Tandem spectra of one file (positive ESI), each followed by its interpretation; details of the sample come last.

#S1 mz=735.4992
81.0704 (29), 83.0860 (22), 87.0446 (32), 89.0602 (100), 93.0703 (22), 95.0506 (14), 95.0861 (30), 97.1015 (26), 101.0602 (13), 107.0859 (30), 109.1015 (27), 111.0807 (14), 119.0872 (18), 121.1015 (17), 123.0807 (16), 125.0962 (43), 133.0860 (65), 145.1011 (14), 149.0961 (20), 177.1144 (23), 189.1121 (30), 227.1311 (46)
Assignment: Candidate ion formulas, none certain: C37H71N2O12+ (93% of fragment height). By mass alone: 149.0961 C10H13O+, 145.1011 C11H13+, 133.0860 C6H13O3+, 121.1015 C9H13+, 111.0807 C7H11O+, 109.1015 C8H13+, 107.0859 C8H11+, 101.0602 C5H9O2+, 97.1015 C7H13+, 95.0861 C7H11+, 93.0703 C7H9+, 89.0602 C4H9O2+, 87.0446 C4H7O2+, 83.0860 C6H11+, 81.0704 C6H9+. It comes off at 5.1 min.

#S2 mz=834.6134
85.1017 (9, C6H13+), 87.0446 (16, C4H7O2+), 89.0602 (100, C4H9O2+), 90.0635 (5), 117.0912 (7, C6H13O2+), 131.0704 (5, C6H11O3+), 133.0860 (65, C6H13O3+), 134.0892 (4), 177.1120 (21, C8H17O4+)
Assignment: Tentatively CCCCCCCCCCCCCOCCOCCOCCOCCOCCOCCOCCOCCOCCOCCOCCOCCOCCOCCO or a related isomer (C41H84O15, [M+NH4]+). It comes off at 5.6 min.
Possible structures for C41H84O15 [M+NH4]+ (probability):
  CCCCCCCCCCCCCOCCOCCOCCOCCOCCOCCOCCOCCOCCOCCOCCOCCOCCOCCO, p=0.37
  CC(C)CCCCCCCCCCOCCOCCOCCOCCOCCOCCOCCOCCOCCOCCOCCOCCOCCOCCO, p=0.05
  something else, p=0.58

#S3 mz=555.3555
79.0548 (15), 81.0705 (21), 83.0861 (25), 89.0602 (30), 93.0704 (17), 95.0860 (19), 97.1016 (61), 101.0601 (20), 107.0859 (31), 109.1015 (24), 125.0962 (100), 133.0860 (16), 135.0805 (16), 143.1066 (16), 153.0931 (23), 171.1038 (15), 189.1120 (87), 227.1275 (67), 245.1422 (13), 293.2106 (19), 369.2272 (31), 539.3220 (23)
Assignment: By mass alone: 143.1066 C8H15O2+, 135.0805 C9H11O+, 133.0860 C6H13O3+, 109.1015 C8H13+, 107.0859 C8H11+, 101.0601 C5H9O2+, 97.1016 C7H13+, 95.0860 C7H11+, 93.0704 C7H9+, 89.0602 C4H9O2+, 83.0861 C6H11+, 81.0705 C6H9+, 79.0548 C6H7+. It comes off at 4.8 min.

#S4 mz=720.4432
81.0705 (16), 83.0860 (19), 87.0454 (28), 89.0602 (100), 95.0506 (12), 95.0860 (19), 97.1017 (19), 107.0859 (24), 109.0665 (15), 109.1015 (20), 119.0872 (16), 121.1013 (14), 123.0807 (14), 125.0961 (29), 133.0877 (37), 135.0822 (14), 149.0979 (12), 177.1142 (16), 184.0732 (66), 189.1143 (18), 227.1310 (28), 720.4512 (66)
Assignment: By mass alone: 121.1013 C9H13+, 109.1015 C8H13+, 107.0859 C8H11+, 97.1017 C7H13+, 95.0860 C7H11+, 89.0602 C4H9O2+, 83.0860 C6H11+, 81.0705 C6H9+. It comes off at 4.7 min.

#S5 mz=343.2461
79.0548 (31, C6H7+), 81.0705 (47, C6H9+), 83.0861 (36, C6H11+), 93.0704 (19, C7H9+), 95.0163 (28), 95.0860 (48, C7H11+), 97.1016 (64, C7H13+), 105.0338 (61, C7H5O+), 107.0859 (41, C8H11+), 109.1015 (51, C8H13+), 115.0756 (27, C6H11O2+), 121.1028 (21), 125.0962 (66), 127.1119 (56, C8H15O+), 133.1012 (17, C10H13+), 135.1186 (15), 143.1066 (13, C8H15O2+), 149.0597 (100, C9H9O2+), 151.1116 (12, C10H15O+), 155.1087 (12), 199.1324 (12, C11H19O3+), 343.2486 (57, precursor)
Assignment: Ion C19H35O5+, likely [M+H]+ of C19H34O5; structure open. It comes off at 5.0 min.

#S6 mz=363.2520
89.0602 (7), 95.0860 (5, C7H11+), 109.1015 (4, C8H13+), 149.0233 (100, C8H5O3+), 150.0267 (11), 151.0966 (6, C6H15O4+)
Assignment: Tentatively Diheptyl phthalate, CCCCCCCOC(=O)c1ccccc1C(=O)OCCCCCCC or a related isomer (C22H34O4, [M+H]+). It comes off at 5.9 min.
Possible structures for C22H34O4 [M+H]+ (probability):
  Diisoheptyl phthalate, CC(C)CCCCOC(=O)c1ccccc1C(=O)OCCCCC(C)C, p=0.08
  Diheptyl phthalate, CCCCCCCOC(=O)c1ccccc1C(=O)OCCCCCCC, p=0.05
  something else, p=0.87

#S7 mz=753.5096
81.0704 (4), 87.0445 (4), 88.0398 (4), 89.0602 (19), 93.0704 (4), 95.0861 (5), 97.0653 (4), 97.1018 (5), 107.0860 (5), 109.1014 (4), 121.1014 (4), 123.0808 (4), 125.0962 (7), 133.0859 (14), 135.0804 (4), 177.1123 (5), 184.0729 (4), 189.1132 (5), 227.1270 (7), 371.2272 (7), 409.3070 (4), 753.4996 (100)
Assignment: By mass alone: 135.0804 C9H11O+, 133.0859 C6H13O3+, 121.1014 C9H13+, 109.1014 C8H13+, 107.0860 C8H11+, 97.1018 C7H13+, 97.0653 C6H9O+, 95.0861 C7H11+, 93.0704 C7H9+, 89.0602 C4H9O2+, 88.0398 C3H6NO2+, 87.0445 C4H7O2+, 81.0704 C6H9+. It comes off at 5.2 min.

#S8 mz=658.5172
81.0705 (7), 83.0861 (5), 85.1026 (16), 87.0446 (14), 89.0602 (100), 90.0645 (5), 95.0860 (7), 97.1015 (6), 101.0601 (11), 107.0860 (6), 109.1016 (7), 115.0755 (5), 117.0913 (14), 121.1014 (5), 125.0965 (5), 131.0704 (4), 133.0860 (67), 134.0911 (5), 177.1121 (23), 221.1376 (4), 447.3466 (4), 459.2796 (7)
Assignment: By mass alone: 133.0860 C6H13O3+, 117.0913 C6H13O2+, 109.1016 C8H13+, 107.0860 C8H11+, 101.0601 C5H9O2+, 97.1015 C7H13+, 95.0860 C7H11+, 89.0602 C4H9O2+, 87.0446 C4H7O2+, 81.0705 C6H9+. It comes off at 5.7 min.

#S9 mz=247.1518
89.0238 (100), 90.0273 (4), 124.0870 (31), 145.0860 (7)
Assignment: By mass alone: 124.0870 C6H10N3+. It comes off at 4.6 min.

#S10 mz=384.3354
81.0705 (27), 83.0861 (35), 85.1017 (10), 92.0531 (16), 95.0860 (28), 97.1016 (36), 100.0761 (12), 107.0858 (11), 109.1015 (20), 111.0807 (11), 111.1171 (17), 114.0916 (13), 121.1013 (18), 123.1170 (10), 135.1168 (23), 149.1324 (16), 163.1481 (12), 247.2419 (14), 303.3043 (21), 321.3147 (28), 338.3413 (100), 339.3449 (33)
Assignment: By mass alone: 163.1481 C12H19+, 149.1324 C11H17+, 135.1168 C10H15+, 123.1170 C9H15+, 121.1013 C9H13+, 114.0916 C6H12NO+, 111.1171 C8H15+, 111.0807 C7H11O+, 109.1015 C8H13+, 107.0858 C8H11+, 100.0761 C5H10NO+, 97.1016 C7H13+, 95.0860 C7H11+, 85.1017 C6H13+, 83.0861 C6H11+, 81.0705 C6H9+. It comes off at 5.8 min.

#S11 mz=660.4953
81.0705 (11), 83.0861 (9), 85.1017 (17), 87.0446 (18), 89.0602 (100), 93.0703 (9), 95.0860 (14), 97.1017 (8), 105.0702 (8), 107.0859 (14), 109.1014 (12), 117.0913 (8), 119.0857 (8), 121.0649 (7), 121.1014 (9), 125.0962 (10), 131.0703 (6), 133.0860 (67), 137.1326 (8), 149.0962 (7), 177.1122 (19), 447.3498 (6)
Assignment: By mass alone: 149.0962 C10H13O+, 137.1326 C10H17+, 133.0860 C6H13O3+, 131.0703 C6H11O3+, 121.1014 C9H13+, 121.0649 C8H9O+, 119.0857 C9H11+, 117.0913 C6H13O2+, 109.1014 C8H13+, 107.0859 C8H11+, 105.0702 C8H9+, 97.1017 C7H13+, 95.0860 C7H11+, 93.0703 C7H9+, 89.0602 C4H9O2+, 87.0446 C4H7O2+, 85.1017 C6H13+, 83.0861 C6H11+, 81.0705 C6H9+. It comes off at 5.2 min.

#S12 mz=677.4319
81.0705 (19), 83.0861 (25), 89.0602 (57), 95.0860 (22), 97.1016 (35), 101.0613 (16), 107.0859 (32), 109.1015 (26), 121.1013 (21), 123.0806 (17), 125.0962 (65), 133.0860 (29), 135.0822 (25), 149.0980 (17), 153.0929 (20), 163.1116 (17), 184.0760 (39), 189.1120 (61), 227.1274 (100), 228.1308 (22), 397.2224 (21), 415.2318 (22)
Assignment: By mass alone: 163.1116 C11H15O+, 133.0860 C6H13O3+, 121.1013 C9H13+, 109.1015 C8H13+, 107.0859 C8H11+, 97.1016 C7H13+, 95.0860 C7H11+, 89.0602 C4H9O2+, 83.0861 C6H11+, 81.0705 C6H9+. It comes off at 4.9 min.

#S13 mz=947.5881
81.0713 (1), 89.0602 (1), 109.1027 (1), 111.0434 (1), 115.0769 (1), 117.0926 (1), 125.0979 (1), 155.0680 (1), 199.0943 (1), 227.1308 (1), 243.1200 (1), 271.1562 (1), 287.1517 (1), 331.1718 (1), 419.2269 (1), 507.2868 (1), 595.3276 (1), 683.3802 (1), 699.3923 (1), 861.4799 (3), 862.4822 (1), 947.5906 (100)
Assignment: Ion formula probably C47H88NaO17+. This ion alone may not settle the call. It comes off at 5.4 min.

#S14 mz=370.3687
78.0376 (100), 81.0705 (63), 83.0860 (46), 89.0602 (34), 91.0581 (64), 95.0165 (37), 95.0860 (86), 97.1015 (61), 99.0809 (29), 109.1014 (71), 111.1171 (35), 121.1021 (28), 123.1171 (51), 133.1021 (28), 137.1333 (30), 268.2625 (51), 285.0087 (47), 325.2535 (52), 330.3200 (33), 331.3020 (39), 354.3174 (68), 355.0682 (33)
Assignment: By mass alone: 137.1333 C10H17+, 123.1171 C9H15+, 111.1171 C8H15+, 109.1014 C8H13+, 99.0809 C6H11O+, 97.1015 C7H13+, 95.0860 C7H11+, 89.0602 C4H9O2+, 83.0860 C6H11+, 81.0705 C6H9+. It comes off at 5.9 min.

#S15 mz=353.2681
81.0704 (85, C6H9+), 83.0861 (57, C6H11+), 93.0703 (44, C7H9+), 95.0163 (34), 95.0860 (100, C7H11+), 97.1016 (38, C7H13+), 107.0706 (21, C4H11O3+), 107.0858 (44, C8H11+), 109.1014 (85, C8H13+), 119.0857 (21, C9H11+), 121.1013 (51, C9H13+), 123.1169 (29, C9H15+), 131.0885 (24), 135.1168 (49, C10H15+), 149.1344 (23), 153.1294 (54), 169.1586 (23, C11H21O+), 183.1379 (38, C11H19O2+), 251.2367 (28, C17H31O+), 279.2318 (33, C18H31O2+ (loss of C3H6O2)), 331.3024 (22), 353.2690 (59, precursor)
Assignment: A weak lead: MG 18:2;O, C21H38O5, [M+H-H2O]+. It comes off at 5.3 min.

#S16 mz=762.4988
81.0704 (17, C6H9+), 83.0861 (27, C6H11+), 89.0602 (40, C4H9O2+), 93.0703 (13, C7H9+), 95.0860 (15, C7H11+), 97.1015 (35, C7H13+), 107.0858 (20, C8H11+), 109.1015 (18, C8H13+), 111.0808 (11, C7H11O+), 125.0962 (59), 133.0860 (21, C6H13O3+), 153.0909 (14, C9H13O2+), 171.1038 (11, C12H13N+•), 189.1120 (53, C9H17O4+), 213.1150 (11, C14H15NO+•), 227.1275 (100, C12H19O4+), 228.1307 (16), 245.1420 (14, C15H19NO2+•), 397.2224 (24, C21H33O7+), 399.2371 (18, C21H35O7+), 415.2321 (25, C21H35O8+), 439.2692 (11, C24H39O7+)
Assignment: Ion formula probably C39H72NO13+. It comes off at 5.1 min.

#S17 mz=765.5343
81.0704 (1, C6H9+), 85.1026 (2), 87.0446 (4, C4H7O2+), 89.0602 (12, C4H9O2+), 95.0860 (1, C7H11+), 101.0601 (1, C5H9O2+), 107.0859 (1, C8H11+), 109.1014 (1, C8H13+), 115.0757 (2, C6H11O2+), 117.0912 (5, C6H13O2+), 121.0650 (2, C8H9O+), 121.1013 (1, C9H13+), 131.0704 (3, C6H11O3+), 133.0859 (8, C6H13O3+), 135.0819 (1), 149.0962 (1, C10H13O+), 165.0908 (1, C10H13O2+), 175.1331 (1, C9H19O3+), 177.1122 (2, C8H17O4+), 247.2054 (2, C17H27O+), 291.2326 (2, C19H31O2+), 765.5328 (100, precursor)
Assignment: Ion C38H78NaO13+, likely [M+Na]+ of C38H78O13; structure open. This ion alone may not settle the call. It comes off at 5.7 min.

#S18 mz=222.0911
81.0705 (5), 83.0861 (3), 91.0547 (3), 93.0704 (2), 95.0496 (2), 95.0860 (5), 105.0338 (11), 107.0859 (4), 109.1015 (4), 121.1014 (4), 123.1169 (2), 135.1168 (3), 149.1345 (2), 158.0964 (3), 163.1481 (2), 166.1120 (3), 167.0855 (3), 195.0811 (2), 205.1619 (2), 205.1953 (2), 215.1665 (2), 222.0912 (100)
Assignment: Composition C15H12NO+; not identified further. It comes off at 5.2 min.

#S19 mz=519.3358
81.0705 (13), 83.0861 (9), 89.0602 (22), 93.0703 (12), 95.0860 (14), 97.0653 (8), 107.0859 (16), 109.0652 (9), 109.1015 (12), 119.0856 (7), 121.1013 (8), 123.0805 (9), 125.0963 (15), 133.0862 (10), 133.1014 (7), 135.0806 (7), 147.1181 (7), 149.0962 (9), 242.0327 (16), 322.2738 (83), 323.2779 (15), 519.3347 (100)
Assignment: By mass alone: 149.0962 C10H13O+, 135.0806 C9H11O+, 133.1014 C10H13+, 133.0862 C6H13O3+, 121.1013 C9H13+, 119.0856 C9H11+, 109.1015 C8H13+, 109.0652 C7H9O+, 107.0859 C8H11+, 97.0653 C6H9O+, 95.0860 C7H11+, 93.0703 C7H9+, 89.0602 C4H9O2+, 83.0861 C6H11+, 81.0705 C6H9+. It comes off at 4.9 min.

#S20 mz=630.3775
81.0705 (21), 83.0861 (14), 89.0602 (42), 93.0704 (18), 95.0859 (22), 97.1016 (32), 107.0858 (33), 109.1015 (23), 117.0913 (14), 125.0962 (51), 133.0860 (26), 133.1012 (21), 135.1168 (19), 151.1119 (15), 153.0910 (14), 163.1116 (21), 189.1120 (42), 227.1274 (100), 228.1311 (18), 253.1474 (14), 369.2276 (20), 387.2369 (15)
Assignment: Candidate ion formulas, none certain: C32H57NO9P+ (96% of fragment height). By mass alone: 151.1119 C10H15O+, 135.1168 C10H15+, 133.1012 C10H13+, 133.0860 C6H13O3+, 117.0913 C6H13O2+, 109.1015 C8H13+, 107.0858 C8H11+, 97.1016 C7H13+, 95.0859 C7H11+, 93.0704 C7H9+, 89.0602 C4H9O2+, 83.0861 C6H11+, 81.0705 C6H9+. It comes off at 5.0 min.

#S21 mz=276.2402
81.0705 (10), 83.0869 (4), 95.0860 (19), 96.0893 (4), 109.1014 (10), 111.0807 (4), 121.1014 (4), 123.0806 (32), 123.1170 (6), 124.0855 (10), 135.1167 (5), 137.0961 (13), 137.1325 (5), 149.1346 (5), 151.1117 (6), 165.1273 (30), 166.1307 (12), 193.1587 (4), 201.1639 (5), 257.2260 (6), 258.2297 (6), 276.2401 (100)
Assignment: Precursor loses H2O to 258.2297. By mass alone: 137.1325 C10H17+, 123.1170 C9H15+, 109.1014 C8H13+, 95.0860 C7H11+, 81.0705 C6H9+. It comes off at 5.8 min.

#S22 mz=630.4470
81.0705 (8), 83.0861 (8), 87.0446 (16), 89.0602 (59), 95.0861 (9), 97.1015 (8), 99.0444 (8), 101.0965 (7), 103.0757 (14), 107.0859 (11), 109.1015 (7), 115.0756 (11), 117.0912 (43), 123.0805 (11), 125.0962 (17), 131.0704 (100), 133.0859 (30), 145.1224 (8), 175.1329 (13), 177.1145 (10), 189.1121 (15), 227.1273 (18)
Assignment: By mass alone: 145.1224 C8H17O2+, 133.0859 C6H13O3+, 131.0704 C6H11O3+, 117.0912 C6H13O2+, 115.0756 C6H11O2+, 109.1015 C8H13+, 107.0859 C8H11+, 103.0757 C5H11O2+, 101.0965 C6H13O+, 99.0444 C5H7O2+, 97.1015 C7H13+, 95.0861 C7H11+, 89.0602 C4H9O2+, 87.0446 C4H7O2+, 83.0861 C6H11+, 81.0705 C6H9+. It comes off at 4.6 min.

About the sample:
MS platform: Q Exactive
Study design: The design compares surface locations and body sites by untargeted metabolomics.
Run type: blank
Title: MS Human habitat Group 3
Keywords: Human Habitats, Environmental Chemistry, GNPS, MS 2016
MassIVE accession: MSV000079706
